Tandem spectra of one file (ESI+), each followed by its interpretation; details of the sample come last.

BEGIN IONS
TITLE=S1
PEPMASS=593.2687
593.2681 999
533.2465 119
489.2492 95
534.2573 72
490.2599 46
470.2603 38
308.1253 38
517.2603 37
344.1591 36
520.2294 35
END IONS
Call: Tentative composition C32H42NaO9+. This scan alone may not settle the call. RT 732 s.
Peak assignments: 489.2492: C27H37O8+; 517.2603: C32H37O6+ loss of H5NaO3; 533.2465: C30H38NaO7+ loss of C2H4O2; 593.2681: C32H42NaO9+ precursor

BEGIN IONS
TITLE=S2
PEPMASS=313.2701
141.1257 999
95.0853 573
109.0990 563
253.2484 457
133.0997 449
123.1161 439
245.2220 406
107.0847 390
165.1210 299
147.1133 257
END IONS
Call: Losses from the precursor: C2H4O2 to 253.2484. Low-mass fragments fit 95.0853 C7H11+. No formula scored well. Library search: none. RT 736 s.

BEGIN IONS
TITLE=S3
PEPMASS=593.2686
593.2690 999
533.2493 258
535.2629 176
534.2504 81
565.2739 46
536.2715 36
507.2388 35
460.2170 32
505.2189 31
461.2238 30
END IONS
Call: Tentative composition C32H42NaO9+. This scan alone may not settle the call. RT 740 s.
Peak assignments: 507.2388: C30H35O7+ loss of C2H7NaO2; 533.2493: C30H38NaO7+ loss of C2H4O2; 535.2629: C30H40NaO7+ loss of C2H2O2; 565.2739: C31H42NaO8+ loss of CO; 593.2690: C32H42NaO9+ precursor

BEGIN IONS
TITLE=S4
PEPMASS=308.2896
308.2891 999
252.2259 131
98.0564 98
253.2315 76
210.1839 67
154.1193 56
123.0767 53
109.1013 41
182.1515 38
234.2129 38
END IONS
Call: Losses from the precursor: C4H8 to 252.2259. No formula scored well. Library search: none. RT 748 s.

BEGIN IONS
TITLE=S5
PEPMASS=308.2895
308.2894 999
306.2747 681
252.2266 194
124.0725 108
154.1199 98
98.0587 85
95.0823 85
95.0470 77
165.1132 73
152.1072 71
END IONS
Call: Losses from the precursor: C4H8 to 252.2266. No formula scored well. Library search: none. RT 749 s.

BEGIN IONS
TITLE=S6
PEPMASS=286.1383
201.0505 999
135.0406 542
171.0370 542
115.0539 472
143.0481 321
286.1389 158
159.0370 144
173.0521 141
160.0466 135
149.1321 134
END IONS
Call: Low-mass fragments fit 115.0539 C9H7+. No formula scored well. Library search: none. RT 750 s.

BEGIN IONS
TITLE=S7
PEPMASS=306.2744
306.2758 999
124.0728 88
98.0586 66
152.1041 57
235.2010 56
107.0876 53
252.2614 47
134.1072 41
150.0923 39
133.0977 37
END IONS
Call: Tentative composition C18H37NNaO+. Another ion of the same compound would help confirm this. RT 751 s.

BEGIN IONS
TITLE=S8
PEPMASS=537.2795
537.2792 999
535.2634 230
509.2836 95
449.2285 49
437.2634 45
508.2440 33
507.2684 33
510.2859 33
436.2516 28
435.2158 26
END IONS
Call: Losses from the precursor: CO to 509.2836, CH2O to 507.2684. No formula scored well. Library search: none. RT 754 s.

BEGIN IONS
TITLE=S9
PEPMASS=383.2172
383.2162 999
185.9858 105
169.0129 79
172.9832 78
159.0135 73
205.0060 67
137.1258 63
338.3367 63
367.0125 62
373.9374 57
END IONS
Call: Tentative composition C22H32NaO4+. Another ion of the same compound would help confirm this. RT 760 s.

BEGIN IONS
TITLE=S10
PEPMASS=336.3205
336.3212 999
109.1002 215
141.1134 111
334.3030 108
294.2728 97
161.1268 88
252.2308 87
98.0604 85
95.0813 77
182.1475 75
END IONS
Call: Losses from the precursor: C3H6 to 294.2728. No formula scored well. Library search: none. RT 773 s.

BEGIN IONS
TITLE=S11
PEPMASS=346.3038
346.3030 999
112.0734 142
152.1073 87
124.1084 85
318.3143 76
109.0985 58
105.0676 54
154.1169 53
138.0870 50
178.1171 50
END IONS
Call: No formula scored well. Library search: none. RT 786 s.

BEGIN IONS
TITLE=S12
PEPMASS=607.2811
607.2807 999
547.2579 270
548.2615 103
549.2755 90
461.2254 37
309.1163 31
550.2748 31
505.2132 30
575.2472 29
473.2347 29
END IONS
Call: Losses from the precursor: C2H4O2 to 547.2579, C6H10O4 to 461.2254. No formula scored well. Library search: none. RT 793 s.

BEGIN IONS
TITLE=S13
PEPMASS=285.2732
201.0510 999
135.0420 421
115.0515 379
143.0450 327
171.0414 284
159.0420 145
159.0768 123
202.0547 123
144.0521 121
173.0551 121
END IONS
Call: No formula scored well. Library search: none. RT 795 s.

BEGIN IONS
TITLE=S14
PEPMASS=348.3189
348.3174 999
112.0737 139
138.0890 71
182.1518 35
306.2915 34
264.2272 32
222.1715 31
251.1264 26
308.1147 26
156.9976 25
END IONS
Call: No formula scored well. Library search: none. RT 807 s.

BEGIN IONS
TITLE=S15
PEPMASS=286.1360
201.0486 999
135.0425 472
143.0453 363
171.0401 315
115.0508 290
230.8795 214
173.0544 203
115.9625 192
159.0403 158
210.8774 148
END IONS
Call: Low-mass fragments fit 173.0544 C6H9N2O4+. No formula scored well. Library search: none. RT 825 s.

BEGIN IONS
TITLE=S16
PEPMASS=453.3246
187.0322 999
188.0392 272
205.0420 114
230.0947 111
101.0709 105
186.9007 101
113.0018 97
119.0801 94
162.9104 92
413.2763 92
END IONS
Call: Low-mass fragments fit 119.0801 C4H11N2O2+, 101.0709 C4H9N2O+. No formula scored well. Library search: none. RT 865 s.

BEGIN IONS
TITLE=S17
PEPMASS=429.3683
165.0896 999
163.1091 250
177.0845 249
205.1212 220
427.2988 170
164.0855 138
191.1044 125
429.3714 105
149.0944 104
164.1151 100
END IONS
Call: Composition C29H49O2+; not identified further. Class: Prenol lipids. This scan alone may not settle the call. RT 897 s.
Chance of each structure for C29H48O2 [M+H]+: C=C(C)CCCC(C)CCCC(C)CCCC1(C)CCc2c(C)c(O)c(C)c(C)c2O1 (30%); C=C(C)C(CCC(C)CCCC(C)C)CCC1(C)CCc2c(C)c(O)c(C)c(C)c2O1 (3%); not listed (67%)
Peak assignments: 149.0944: C10H13O+; 165.0896: C10H13O2+; 205.1212: C13H17O2+; 429.3714: C29H49O2+ precursor

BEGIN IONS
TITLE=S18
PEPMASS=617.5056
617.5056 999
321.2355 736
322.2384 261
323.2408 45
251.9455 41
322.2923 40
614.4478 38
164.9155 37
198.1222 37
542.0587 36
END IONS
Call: Tentative composition C37H70NaO5+. This scan alone may not settle the call. RT 943 s.

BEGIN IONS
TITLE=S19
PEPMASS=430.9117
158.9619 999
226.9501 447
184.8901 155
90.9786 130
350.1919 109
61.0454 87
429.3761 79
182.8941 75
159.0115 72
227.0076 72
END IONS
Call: Reads as inorganic or metal-containing ion. This scan alone may not settle the call. RT 970 s.

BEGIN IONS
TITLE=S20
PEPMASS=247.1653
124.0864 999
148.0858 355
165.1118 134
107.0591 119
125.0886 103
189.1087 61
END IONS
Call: Tentative composition C12H19N6+. RT 972 s.
Peak assignments: 107.0591: C6H7N2+; 124.0864: C6H10N3+; 148.0858: C8H10N3+ loss of C4H9N3; 165.1118: C8H13N4+ loss of C4H6N2

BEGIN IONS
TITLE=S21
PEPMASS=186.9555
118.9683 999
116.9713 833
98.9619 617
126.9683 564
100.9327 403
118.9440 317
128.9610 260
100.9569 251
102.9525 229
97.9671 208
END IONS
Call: Reads as inorganic or metal-containing ion. RT 995 s.

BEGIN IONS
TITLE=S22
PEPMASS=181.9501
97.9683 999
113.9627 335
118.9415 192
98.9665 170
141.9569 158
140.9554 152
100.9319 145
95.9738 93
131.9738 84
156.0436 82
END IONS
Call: Reads as inorganic or metal-containing ion. RT 996 s.

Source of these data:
The study covers: Homo sapiens, Rattus norvegicus
Mass spectrometer: maXis
Preparation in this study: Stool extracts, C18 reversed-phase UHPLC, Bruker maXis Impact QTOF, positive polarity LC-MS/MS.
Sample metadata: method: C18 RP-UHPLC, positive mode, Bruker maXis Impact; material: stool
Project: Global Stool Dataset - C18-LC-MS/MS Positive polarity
Tags: Stool
